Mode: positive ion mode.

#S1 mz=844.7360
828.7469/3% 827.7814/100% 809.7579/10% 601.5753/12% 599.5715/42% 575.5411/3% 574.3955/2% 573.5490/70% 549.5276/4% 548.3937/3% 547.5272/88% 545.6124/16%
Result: Composition C53H98NO6+; not identified further. This scan alone may not settle the call. RT 26.5 min.

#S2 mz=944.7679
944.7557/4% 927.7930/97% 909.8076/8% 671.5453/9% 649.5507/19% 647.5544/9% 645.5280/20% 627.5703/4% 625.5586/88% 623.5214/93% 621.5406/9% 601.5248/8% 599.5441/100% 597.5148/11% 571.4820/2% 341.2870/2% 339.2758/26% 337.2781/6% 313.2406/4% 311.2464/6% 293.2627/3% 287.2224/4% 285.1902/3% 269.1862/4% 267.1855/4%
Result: Ion formula probably C61H102NO6+. RT 26.5 min.
Fragment ions: 597.5148 C39H67NO3+•; 599.5441 C43H69N+•; 621.5406 C46H69+; 623.5214 C45H67O+; 627.5703 C42H75O3+; 645.5280 C44H69O3+

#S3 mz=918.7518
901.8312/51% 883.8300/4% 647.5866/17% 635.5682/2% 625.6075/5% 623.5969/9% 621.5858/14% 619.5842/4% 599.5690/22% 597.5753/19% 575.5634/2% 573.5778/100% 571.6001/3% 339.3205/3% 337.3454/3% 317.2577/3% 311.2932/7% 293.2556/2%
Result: Ion formula probably C59H100NO6+. This scan alone may not settle the call. RT 26.2 min.

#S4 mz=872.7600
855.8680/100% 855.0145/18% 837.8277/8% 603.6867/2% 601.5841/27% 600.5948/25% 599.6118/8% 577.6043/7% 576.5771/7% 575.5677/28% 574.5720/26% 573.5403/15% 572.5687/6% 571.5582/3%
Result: Ion formula probably C55H100NO6+. The selected precursor is its M+2 isotope peak. RT 26.6 min.

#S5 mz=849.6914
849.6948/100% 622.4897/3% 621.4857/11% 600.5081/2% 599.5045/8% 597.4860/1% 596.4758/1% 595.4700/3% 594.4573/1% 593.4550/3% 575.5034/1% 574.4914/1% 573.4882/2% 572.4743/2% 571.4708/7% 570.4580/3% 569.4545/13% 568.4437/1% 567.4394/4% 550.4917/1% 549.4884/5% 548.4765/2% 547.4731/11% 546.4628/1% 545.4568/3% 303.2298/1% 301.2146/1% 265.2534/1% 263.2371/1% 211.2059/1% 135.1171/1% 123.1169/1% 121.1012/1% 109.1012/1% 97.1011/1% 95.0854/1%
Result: Ion formula probably C53H94NaO6+. RT 26.6 min.
Fragment ions: 95.0854 C7H11+; 97.1011 C7H13+; 109.1012 C8H13+; 121.1012 C9H13+; 123.1169 C9H15+; 135.1171 C10H15+; 211.2059 C14H27O+; 263.2371 C18H31O+; 265.2534 C18H33O+; 301.2146 C18H30NaO2+; 303.2298 C18H32NaO2+; 547.4731 C35H63O4+; 593.4550 C37H62NaO4+; 621.4857 C39H66NaO4+; 849.6948 C53H94NaO6+ precursor

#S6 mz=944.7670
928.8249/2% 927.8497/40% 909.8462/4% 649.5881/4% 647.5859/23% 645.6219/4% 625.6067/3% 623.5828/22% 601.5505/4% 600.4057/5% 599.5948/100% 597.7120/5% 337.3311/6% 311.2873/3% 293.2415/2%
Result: Ion formula probably C61H102NO6+. This scan alone may not settle the call. RT 26.3 min.
Fragment ions: 599.5948 C38H79O4+; 647.5859 C41H77NO4+•

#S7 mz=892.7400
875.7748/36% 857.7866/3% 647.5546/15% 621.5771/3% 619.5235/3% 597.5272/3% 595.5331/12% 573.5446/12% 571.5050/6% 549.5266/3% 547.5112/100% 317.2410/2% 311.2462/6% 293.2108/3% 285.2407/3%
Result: Composition C57H98NO6+; not identified further. Likely class: Glycerolipids. This scan alone may not settle the call. RT 26.2 min.
Fragment ions: 573.5446 C35H73O5+

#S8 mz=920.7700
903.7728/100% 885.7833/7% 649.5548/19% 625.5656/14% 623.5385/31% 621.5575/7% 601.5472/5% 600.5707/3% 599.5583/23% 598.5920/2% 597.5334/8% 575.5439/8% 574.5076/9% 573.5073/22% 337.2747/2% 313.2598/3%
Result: Ion formula probably C59H102NO6+. Likely class: Glycerolipids. RT 26.4 min.
Fragment ions: 573.5073 C34H69O6+; 574.5076 C33H68NO6+; 623.5385 C42H71O3+; 649.5548 C44H73O3+; 903.7728 C59H101NO5+•

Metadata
Source: Homo sapiens
MS platform: LTQ Velos ETD
Clinical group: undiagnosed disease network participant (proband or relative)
Material: blood plasma
Method: LC-MS/MS lipidomics, positive mode
Title: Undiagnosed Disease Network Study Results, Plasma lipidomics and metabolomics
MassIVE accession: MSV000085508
